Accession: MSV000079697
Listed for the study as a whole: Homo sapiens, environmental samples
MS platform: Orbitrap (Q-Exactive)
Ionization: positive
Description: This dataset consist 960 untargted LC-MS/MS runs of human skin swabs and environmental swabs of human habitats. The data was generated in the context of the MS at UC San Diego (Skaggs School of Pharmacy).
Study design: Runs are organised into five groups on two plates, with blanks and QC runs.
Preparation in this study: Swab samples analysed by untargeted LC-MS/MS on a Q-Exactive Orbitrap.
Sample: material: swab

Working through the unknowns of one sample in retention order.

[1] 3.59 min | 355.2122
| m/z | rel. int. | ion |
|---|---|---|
| 81.071 | 43 | C6H9+ |
| 83.086 | 60 | C6H11+ |
| 93.070 | 50 | C7H9+ |
| 95.050 | 39 | C6H7O+ |
| 95.086 | 59 | C7H11+ |
| 97.102 | 47 | C7H13+ |
| 99.045 | 46 | C5H7O2+ |
| 107.086 | 56 | C8H11+ |
| 109.065 | 51 | C7H9O+ |
| 111.081 | 63 | C7H11O+ |
| 123.081 | 47 |  |
| 125.096 | 93 |  |
| 127.112 | 44 | C8H15O+ |
| 137.060 | 83 | C8H9O2+ |
| 139.075 | 41 | C8H11O2+ |
| 153.091 | 46 | C9H13O2+ |
| 167.070 | 72 | C9H11O3+ |
| 175.099 | 51 |  |
| 295.096 | 40 |  |
| 307.096 | 43 |  |
| 327.122 | 61 |  |
| 355.211 | 100 | C19H31O6+ precursor |
Interpretation: Ion formula probably C19H31O6+. This ion alone may not settle the call.

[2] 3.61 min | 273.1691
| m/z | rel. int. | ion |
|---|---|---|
| 79.055 | 9 | C6H7+ |
| 81.070 | 9 | C6H9+ |
| 83.086 | 18 | C6H11+ |
| 93.070 | 10 | C7H9+ |
| 95.086 | 6 | C7H11+ |
| 97.102 | 69 | C7H13+ |
| 98.105 | 6 |  |
| 107.086 | 31 | C8H11+ |
| 109.102 | 10 | C8H13+ |
| 111.081 | 5 | C7H11O+ |
| 125.096 | 100 |  |
| 126.100 | 10 |  |
| 135.081 | 23 |  |
| 143.107 | 5 | C8H15O2+ |
| 153.091 | 21 | C9H13O2+ |
| 171.102 | 16 | C9H15O3+ |
| 171.138 | 7 | C10H19O2+ |
| 189.112 | 52 | C9H17O4+ loss of C5H8O |
| 190.116 | 6 |  |
| 217.143 | 35 | C11H21O4+ loss of C3H4O |
| 218.147 | 5 |  |
| 273.169 | 45 | C14H25O5+ precursor |
Interpretation: Ion C14H25O5+, likely [M+H]+ of C14H24O5; structure open.

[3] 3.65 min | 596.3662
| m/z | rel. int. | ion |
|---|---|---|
| 87.045 | 12 | C4H7O2+ |
| 89.060 | 74 | C4H9O2+ (piece *CCOCCO) |
| 91.055 | 8 | C7H7+ |
| 93.070 | 19 | C7H9+ |
| 95.050 | 8 | C6H7O+ (piece *Oc1ccccc1) |
| 121.065 | 100 | C8H9O+ (piece *CCOc1ccccc1) |
| 122.068 | 10 |  |
| 125.096 | 5 |  |
| 131.070 | 5 | C6H11O3+ |
| 133.086 | 54 | C6H13O3+ (piece *CCOCCOCCO) |
| 135.080 | 4 |  |
| 147.080 | 10 | C10H11O+ |
| 149.096 | 6 |  |
| 165.091 | 46 | C10H13O2+ (piece *CCOCCOc1ccccc1) |
| 166.094 | 6 |  |
| 167.070 | 8 | C9H11O3+ |
| 177.112 | 14 | C8H17O4+ (piece *CCOCCOCCOCCO) |
| 181.049 | 6 | C9H9O4+ |
| 184.073 | 16 | C9H12O4+• |
| 191.070 | 4 | C11H11O3+ |
| 209.117 | 14 | C12H17O3+ (piece *CCOCCOCCOc1ccccc1) |
| 579.339 | 6 | C28H51O12+ loss of NH3 |
Interpretation: Likely OCCOCCOCCOCCOCCOCCOCCOCCOCCOCCOCCOc1ccccc1 (C28H50O12, [M+NH4]+). Likely class: Phenol ethers.
Candidates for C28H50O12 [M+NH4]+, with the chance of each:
- OCCOCCOCCOCCOCCOCCOCCOCCOCCOCCOCCOc1ccccc1 (0.76)
- none of these (0.24)

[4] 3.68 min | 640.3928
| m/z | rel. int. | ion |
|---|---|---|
| 87.045 | 14 | C4H7O2+ |
| 89.060 | 72 | C4H9O2+ (piece *CCOCCO) |
| 91.055 | 6 | C7H7+ |
| 93.070 | 19 | C7H9+ |
| 95.050 | 6 | C6H7O+ (piece *Oc1ccccc1) |
| 119.086 | 3 |  |
| 121.065 | 100 | C8H9O+ (piece *CCOc1ccccc1) |
| 122.068 | 9 |  |
| 131.070 | 5 | C6H11O3+ |
| 133.086 | 51 | C6H13O3+ (piece *CCOCCOCCO) |
| 134.089 | 4 |  |
| 135.081 | 3 |  |
| 147.080 | 9 | C10H11O+ |
| 149.096 | 5 |  |
| 165.091 | 42 | C10H13O2+ (piece *CCOCCOc1ccccc1) |
| 166.094 | 5 |  |
| 167.070 | 4 |  |
| 177.112 | 13 | C8H17O4+ (piece *CCOCCOCCOCCO) |
| 181.049 | 6 | C9H9O4+ |
| 191.106 | 3 |  |
| 209.117 | 14 | C12H17O3+ (piece *CCOCCOCCOc1ccccc1) |
| 623.364 | 3 |  |
Interpretation: Likely OCCOCCOCCOCCOCCOCCOCCOCCOCCOCCOCCOCCOc1ccccc1 (C30H54O13, [M+NH4]+).
Candidates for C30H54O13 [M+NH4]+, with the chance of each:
- OCCOCCOCCOCCOCCOCCOCCOCCOCCOCCOCCOCCOc1ccccc1 (0.75)
- none of these (0.25)

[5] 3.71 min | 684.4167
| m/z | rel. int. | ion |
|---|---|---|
| 79.055 | 5 | C6H7+ |
| 81.034 | 7 | C5H5O+ |
| 83.050 | 4 | C5H7O+ |
| 87.045 | 16 | C4H7O2+ |
| 89.060 | 77 | C4H9O2+ |
| 91.055 | 9 | C7H7+ |
| 93.070 | 20 | C7H9+ |
| 95.050 | 11 | C6H7O+ |
| 119.086 | 4 |  |
| 121.065 | 100 | C8H9O+ |
| 122.068 | 9 |  |
| 131.070 | 5 | C6H11O3+ |
| 131.086 | 4 |  |
| 133.086 | 46 | C6H13O3+ |
| 135.080 | 4 |  |
| 147.080 | 10 | C10H11O+ |
| 149.096 | 5 |  |
| 165.091 | 40 | C10H13O2+ |
| 166.094 | 4 |  |
| 177.112 | 13 | C8H17O4+ |
| 209.117 | 12 | C12H17O3+ |
| 355.117 | 5 | C20H19O6+ |
Interpretation: Tentatively OCCOCCOCCOCCOCCOCCOCCOCCOCCOCCOCCOCCOCCOc1ccccc1 (C32H58O14, [M+NH4]+). Likely class: Phenol ethers.
Candidates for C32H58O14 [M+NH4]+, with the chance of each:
- OCCOCCOCCOCCOCCOCCOCCOCCOCCOCCOCCOCCOCCOc1ccccc1 (0.60)
- none of these (0.40)

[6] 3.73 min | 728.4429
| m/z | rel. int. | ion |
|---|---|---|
| 79.055 | 6 | C6H7+ |
| 81.034 | 9 | C5H5O+ |
| 83.050 | 5 | C5H7O+ |
| 87.045 | 17 | C4H7O2+ |
| 89.060 | 75 | C4H9O2+ |
| 91.055 | 11 | C7H7+ |
| 93.070 | 22 | C7H9+ |
| 95.050 | 10 | C6H7O+ |
| 103.055 | 4 | C8H7+ |
| 105.070 | 4 | C8H9+ |
| 119.086 | 4 | C9H11+ |
| 121.065 | 100 | C8H9O+ |
| 122.068 | 10 |  |
| 131.070 | 4 | C6H11O3+ |
| 131.085 | 4 | C10H11+ |
| 133.086 | 49 | C6H13O3+ |
| 147.080 | 11 | C10H11O+ |
| 149.096 | 5 |  |
| 165.091 | 38 | C10H13O2+ |
| 166.094 | 4 |  |
| 177.112 | 13 | C8H17O4+ |
| 209.117 | 11 | C12H17O3+ |
Interpretation: Tentatively OCCOCCOCCOCCOCCOCCOCCOCCOCCOCCOCCOCCOCCOCCOc1ccccc1 (C34H62O15, [M+NH4]+).
Candidates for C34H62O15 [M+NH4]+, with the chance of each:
- OCCOCCOCCOCCOCCOCCOCCOCCOCCOCCOCCOCCOCCOCCOc1ccccc1 (0.63)
- none of these (0.37)

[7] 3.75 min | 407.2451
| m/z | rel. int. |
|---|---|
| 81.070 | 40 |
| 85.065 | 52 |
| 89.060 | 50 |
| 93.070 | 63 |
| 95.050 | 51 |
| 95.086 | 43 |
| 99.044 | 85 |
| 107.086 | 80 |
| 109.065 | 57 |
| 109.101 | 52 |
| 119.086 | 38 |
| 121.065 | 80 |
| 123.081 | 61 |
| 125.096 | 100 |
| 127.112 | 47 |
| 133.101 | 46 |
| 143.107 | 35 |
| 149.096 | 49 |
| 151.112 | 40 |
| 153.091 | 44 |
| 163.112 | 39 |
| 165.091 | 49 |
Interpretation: By mass alone: 133.101 C10H13+, 121.065 C8H9O+, 119.086 C9H11+, 109.101 C8H13+, 109.065 C7H9O+, 107.086 C8H11+, 99.044 C5H7O2+, 95.086 C7H11+, 95.050 C6H7O+, 93.070 C7H9+, 89.060 C4H9O2+, 85.065 C5H9O+, 81.070 C6H9+. Often a marker: 89.060 (polyethylene glycol unit); isomers are possible. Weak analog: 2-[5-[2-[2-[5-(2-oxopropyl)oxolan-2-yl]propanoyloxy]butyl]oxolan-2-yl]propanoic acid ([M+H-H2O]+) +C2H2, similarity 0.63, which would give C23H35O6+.

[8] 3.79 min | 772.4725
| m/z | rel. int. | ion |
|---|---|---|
| 79.055 | 13 | C6H7+ |
| 81.034 | 18 | C5H5O+ |
| 81.070 | 7 | C6H9+ |
| 83.050 | 10 | C5H7O+ |
| 87.045 | 21 | C4H7O2+ |
| 89.060 | 74 | C4H9O2+ |
| 91.055 | 18 | C7H7+ |
| 93.070 | 23 | C7H9+ |
| 95.050 | 16 | C6H7O+ |
| 105.070 | 10 | C8H9+ |
| 107.049 | 7 | C7H7O+ |
| 121.065 | 100 | C8H9O+ |
| 122.068 | 8 |  |
| 123.082 | 7 |  |
| 131.086 | 8 | C10H11+ |
| 133.086 | 48 | C6H13O3+ |
| 147.080 | 13 | C10H11O+ |
| 149.096 | 7 |  |
| 165.091 | 37 | C10H13O2+ |
| 167.070 | 9 | C9H11O3+ |
| 177.112 | 14 | C8H17O4+ |
| 209.117 | 12 | C12H17O3+ |
Interpretation: Tentatively OCCOCCOCCOCCOCCOCCOCCOCCOCCOCCOCCOCCOCCOCCOCCOc1ccccc1 (C36H66O16, [M+NH4]+).
Candidates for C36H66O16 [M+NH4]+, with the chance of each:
- OCCOCCOCCOCCOCCOCCOCCOCCOCCOCCOCCOCCOCCOCCOCCOc1ccccc1 (0.70)
- none of these (0.30)

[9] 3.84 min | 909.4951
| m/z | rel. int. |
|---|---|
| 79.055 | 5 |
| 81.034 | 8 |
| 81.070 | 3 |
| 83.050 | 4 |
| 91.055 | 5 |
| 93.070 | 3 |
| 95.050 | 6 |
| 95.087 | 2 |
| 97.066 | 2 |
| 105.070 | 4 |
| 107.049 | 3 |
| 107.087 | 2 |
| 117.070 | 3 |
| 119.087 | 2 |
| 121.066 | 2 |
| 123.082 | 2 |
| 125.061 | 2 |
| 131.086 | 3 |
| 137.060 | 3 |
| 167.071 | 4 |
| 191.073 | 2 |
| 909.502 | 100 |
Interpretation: By mass alone: 167.071 C9H11O3+, 131.086 C10H11+, 117.070 C9H9+, 107.049 C7H7O+, 105.070 C8H9+, 95.050 C6H7O+, 93.070 C7H9+, 91.055 C7H7+, 83.050 C5H7O+, 81.070 C6H9+, 81.034 C5H5O+, 79.055 C6H7+. Often a marker: 91.055 (benzyl or tropylium); isomers are possible.

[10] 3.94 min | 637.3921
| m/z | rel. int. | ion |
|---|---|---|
| 79.055 | 9 | C6H7+ |
| 81.034 | 8 | C5H5O+ |
| 81.071 | 8 | C6H9+ |
| 83.050 | 9 | C5H7O+ |
| 89.060 | 28 |  |
| 91.055 | 11 | C7H7+ |
| 93.070 | 15 | C7H9+ |
| 95.050 | 11 | C6H7O+ |
| 95.086 | 7 | C7H11+ |
| 97.065 | 8 | C6H9O+ |
| 105.070 | 9 | C8H9+ |
| 107.086 | 9 | C8H11+ |
| 109.065 | 8 | C7H9O+ |
| 121.065 | 26 | C8H9O+ |
| 123.081 | 10 |  |
| 125.096 | 11 |  |
| 133.086 | 11 |  |
| 149.097 | 10 |  |
| 165.091 | 15 | C10H13O2+ |
| 184.073 | 7 | C9H12O4+• |
| 351.215 | 8 | C20H31O5+ |
| 637.396 | 100 | C35H57O10+ precursor |
Interpretation: Ion formula probably C35H57O10+.

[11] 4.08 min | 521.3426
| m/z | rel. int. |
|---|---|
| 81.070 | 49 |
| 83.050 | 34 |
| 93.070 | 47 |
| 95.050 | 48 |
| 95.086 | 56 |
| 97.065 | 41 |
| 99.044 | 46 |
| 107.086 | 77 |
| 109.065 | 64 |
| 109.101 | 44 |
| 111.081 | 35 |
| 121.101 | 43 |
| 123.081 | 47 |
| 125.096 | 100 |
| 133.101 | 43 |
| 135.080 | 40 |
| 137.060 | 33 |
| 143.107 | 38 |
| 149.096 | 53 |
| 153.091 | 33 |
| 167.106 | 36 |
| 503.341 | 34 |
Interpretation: By mass alone: 133.101 C10H13+, 111.081 C7H11O+, 109.101 C8H13+, 109.065 C7H9O+, 107.086 C8H11+, 99.044 C5H7O2+, 97.065 C6H9O+, 95.086 C7H11+, 95.050 C6H7O+, 93.070 C7H9+, 83.050 C5H7O+, 81.070 C6H9+. Candidate ion formulas, none certain: C25H49N2O9+ (96% of fragment height).

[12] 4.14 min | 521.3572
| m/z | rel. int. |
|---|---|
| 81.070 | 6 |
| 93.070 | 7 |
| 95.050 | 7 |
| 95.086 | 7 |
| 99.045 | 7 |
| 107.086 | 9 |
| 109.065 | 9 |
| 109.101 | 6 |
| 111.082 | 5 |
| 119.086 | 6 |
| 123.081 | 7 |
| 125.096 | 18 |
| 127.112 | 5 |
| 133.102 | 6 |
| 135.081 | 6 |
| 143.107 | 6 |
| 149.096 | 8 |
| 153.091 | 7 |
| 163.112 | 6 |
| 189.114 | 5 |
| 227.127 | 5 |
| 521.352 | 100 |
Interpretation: By mass alone: 133.102 C10H13+, 127.112 C8H15O+, 119.086 C9H11+, 109.101 C8H13+, 109.065 C7H9O+, 107.086 C8H11+, 99.045 C5H7O2+, 95.086 C7H11+, 95.050 C6H7O+, 93.070 C7H9+, 81.070 C6H9+. Candidate ion formulas, none certain: C29H49N2O6+ (100% of fragment height).

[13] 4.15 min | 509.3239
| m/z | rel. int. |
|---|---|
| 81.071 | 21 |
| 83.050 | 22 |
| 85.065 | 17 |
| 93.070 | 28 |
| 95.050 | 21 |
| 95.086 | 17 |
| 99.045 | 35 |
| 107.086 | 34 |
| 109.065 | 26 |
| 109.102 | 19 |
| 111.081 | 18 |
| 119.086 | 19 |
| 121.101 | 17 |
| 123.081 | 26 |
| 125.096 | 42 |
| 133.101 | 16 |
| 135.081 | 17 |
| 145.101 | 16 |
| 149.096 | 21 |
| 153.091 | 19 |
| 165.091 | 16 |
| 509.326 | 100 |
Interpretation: By mass alone: 145.101 C11H13+, 133.101 C10H13+, 119.086 C9H11+, 111.081 C7H11O+, 109.102 C8H13+, 109.065 C7H9O+, 107.086 C8H11+, 99.045 C5H7O2+, 95.086 C7H11+, 95.050 C6H7O+, 93.070 C7H9+, 85.065 C5H9O+, 83.050 C5H7O+, 81.071 C6H9+. Candidate ion formulas, none certain: C25H50O8P+ (100% of fragment height); C32H45O5+ (100% of fragment height).

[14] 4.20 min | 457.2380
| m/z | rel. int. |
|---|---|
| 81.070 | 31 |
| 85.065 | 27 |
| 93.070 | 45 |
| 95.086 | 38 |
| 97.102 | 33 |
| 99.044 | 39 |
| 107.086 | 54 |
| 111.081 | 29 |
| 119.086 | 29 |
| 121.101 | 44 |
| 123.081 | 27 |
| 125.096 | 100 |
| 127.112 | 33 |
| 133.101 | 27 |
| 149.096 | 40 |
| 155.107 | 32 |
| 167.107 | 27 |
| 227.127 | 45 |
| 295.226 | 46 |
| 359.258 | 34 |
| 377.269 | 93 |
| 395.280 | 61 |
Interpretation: By mass alone: 133.101 C10H13+, 119.086 C9H11+, 111.081 C7H11O+, 107.086 C8H11+, 99.044 C5H7O2+, 97.102 C7H13+, 95.086 C7H11+, 93.070 C7H9+, 85.065 C5H9O+, 81.070 C6H9+.

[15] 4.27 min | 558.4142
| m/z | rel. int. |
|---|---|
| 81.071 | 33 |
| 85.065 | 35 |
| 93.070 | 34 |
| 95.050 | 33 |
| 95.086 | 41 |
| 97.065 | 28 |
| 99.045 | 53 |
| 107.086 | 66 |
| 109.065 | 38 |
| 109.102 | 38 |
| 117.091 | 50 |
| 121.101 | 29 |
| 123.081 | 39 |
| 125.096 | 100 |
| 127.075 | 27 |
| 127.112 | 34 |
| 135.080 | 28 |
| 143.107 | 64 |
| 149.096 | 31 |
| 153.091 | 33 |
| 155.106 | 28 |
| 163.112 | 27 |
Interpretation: Candidate ion formulas, none certain: C34H56NO5+ (100% of fragment height). Assuming C34H56NO5+: assigned ions: 163.112 C11H15O+, 155.106 C9H15O2+, 153.091 C9H13O2+, 143.107 C8H15O2+, 127.112 C8H15O+, 127.075 C7H11O2+, 117.091 C6H13O2+, 109.102 C8H13+, 109.065 C7H9O+, 107.086 C8H11+, 99.045 C5H7O2+, 97.065 C6H9O+, 95.086 C7H11+, 95.050 C6H7O+, 93.070 C7H9+, 85.065 C5H9O+, 81.071 C6H9+.

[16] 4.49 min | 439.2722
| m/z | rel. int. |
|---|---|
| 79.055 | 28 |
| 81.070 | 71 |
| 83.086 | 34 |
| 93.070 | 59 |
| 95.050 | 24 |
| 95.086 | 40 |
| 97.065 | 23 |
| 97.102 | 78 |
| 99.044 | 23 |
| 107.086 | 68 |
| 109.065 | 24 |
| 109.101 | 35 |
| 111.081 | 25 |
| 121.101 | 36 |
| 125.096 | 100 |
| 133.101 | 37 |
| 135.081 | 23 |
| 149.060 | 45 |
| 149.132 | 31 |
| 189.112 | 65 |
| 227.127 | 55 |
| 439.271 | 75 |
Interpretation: Candidate ion formulas, none certain: C21H43O7S+ (100% of fragment height). If right, neutral C21H42O7S, [M+H]+. Assuming C21H43O7S+: peaks explained: 227.127 C12H19O4+, 189.112 C9H17O4+, 149.132 C11H17+, 149.060 C9H9O2+, 133.101 C10H13+, 111.081 C7H11O+, 109.101 C8H13+, 109.065 C7H9O+, 107.086 C8H11+, 99.044 C5H7O2+, 97.102 C7H13+, 97.065 C6H9O+, 95.086 C7H11+, 95.050 C6H7O+, 93.070 C7H9+, 83.086 C6H11+, 81.070 C6H9+, 79.055 C6H7+.

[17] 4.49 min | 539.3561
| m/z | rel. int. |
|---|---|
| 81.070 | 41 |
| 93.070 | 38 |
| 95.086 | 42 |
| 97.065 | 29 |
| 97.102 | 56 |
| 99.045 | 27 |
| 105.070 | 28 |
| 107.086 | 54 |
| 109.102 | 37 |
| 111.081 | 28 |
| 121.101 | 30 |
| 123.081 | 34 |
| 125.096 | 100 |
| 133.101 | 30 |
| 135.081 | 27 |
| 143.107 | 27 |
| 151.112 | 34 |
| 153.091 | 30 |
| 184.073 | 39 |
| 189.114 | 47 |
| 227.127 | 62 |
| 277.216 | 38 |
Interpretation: Candidate ion formulas, none certain: C30H51O8+ (95% of fragment height); C25H51N2O10+ (100% of fragment height). Assuming C30H51O8+: fragment formulas: 277.216 C18H29O2+, 227.127 C12H19O4+, 153.091 C9H13O2+, 151.112 C10H15O+, 143.107 C8H15O2+, 133.101 C10H13+, 111.081 C7H11O+, 109.102 C8H13+, 107.086 C8H11+, 105.070 C8H9+, 99.045 C5H7O2+, 97.102 C7H13+, 97.065 C6H9O+, 95.086 C7H11+, 93.070 C7H9+, 81.070 C6H9+. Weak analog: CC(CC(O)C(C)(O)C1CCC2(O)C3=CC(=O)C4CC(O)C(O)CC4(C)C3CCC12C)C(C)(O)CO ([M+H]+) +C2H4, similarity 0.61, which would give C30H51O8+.

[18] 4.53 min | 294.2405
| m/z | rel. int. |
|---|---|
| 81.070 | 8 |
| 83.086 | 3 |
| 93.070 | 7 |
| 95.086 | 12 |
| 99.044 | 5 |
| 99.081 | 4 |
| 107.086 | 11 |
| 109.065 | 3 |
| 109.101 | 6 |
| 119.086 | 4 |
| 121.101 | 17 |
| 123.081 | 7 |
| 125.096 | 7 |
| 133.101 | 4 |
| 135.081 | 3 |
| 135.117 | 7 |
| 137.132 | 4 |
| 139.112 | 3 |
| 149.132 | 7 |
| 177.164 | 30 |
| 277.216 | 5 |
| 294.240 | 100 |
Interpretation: By mass alone: 99.081 C6H11O+, 93.070 C7H9+, 83.086 C6H11+, 81.070 C6H9+.

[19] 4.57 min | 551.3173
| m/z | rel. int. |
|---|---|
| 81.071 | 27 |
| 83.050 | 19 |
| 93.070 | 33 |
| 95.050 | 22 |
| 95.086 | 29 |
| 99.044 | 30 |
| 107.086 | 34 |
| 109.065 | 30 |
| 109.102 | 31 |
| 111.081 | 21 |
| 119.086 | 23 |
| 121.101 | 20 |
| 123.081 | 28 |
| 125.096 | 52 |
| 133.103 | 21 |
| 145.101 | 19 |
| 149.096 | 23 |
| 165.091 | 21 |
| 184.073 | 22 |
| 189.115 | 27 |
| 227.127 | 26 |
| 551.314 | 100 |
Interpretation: Candidate ion formulas, none certain: C25H47N2O11+ (91% of fragment height). Assuming C25H47N2O11+: main product ions: 165.091 C10H13O2+, 145.101 C11H13+, 119.086 C9H11+, 111.081 C7H11O+, 109.102 C8H13+, 109.065 C7H9O+, 107.086 C8H11+, 99.044 C5H7O2+, 95.086 C7H11+, 95.050 C6H7O+, 93.070 C7H9+, 83.050 C5H7O+, 81.071 C6H9+.

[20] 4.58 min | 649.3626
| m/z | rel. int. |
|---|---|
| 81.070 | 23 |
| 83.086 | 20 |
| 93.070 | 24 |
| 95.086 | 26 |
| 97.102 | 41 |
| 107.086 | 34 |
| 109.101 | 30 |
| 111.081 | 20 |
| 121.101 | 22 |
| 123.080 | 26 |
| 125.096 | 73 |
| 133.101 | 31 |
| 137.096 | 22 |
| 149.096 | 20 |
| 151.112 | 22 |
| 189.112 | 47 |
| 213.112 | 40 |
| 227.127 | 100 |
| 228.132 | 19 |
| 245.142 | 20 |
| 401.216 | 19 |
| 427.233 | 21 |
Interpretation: By mass alone: 137.096 C9H13O+, 133.101 C10H13+, 111.081 C7H11O+, 109.101 C8H13+, 107.086 C8H11+, 97.102 C7H13+, 95.086 C7H11+, 93.070 C7H9+, 83.086 C6H11+, 81.070 C6H9+.

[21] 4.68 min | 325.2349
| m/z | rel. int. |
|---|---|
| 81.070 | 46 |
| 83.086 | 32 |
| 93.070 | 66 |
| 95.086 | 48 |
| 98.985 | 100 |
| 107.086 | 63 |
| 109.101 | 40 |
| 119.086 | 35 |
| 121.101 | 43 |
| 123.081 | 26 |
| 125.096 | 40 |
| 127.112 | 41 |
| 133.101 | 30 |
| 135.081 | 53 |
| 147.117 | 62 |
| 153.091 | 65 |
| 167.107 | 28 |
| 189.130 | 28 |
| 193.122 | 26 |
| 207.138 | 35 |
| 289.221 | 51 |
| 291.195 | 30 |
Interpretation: By mass alone: 127.112 C8H15O+, 119.086 C9H11+, 109.101 C8H13+, 107.086 C8H11+, 95.086 C7H11+, 93.070 C7H9+, 83.086 C6H11+, 81.070 C6H9+.

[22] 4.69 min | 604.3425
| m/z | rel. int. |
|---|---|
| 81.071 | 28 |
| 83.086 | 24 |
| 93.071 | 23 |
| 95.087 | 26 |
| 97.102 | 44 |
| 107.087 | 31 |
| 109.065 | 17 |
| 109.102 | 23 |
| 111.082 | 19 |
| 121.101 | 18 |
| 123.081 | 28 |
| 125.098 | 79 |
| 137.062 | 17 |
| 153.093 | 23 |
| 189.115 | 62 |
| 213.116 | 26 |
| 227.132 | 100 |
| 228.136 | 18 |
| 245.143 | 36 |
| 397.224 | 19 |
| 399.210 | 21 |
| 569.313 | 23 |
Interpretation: By mass alone: 109.102 C8H13+, 109.065 C7H9O+, 97.102 C7H13+, 83.086 C6H11+.
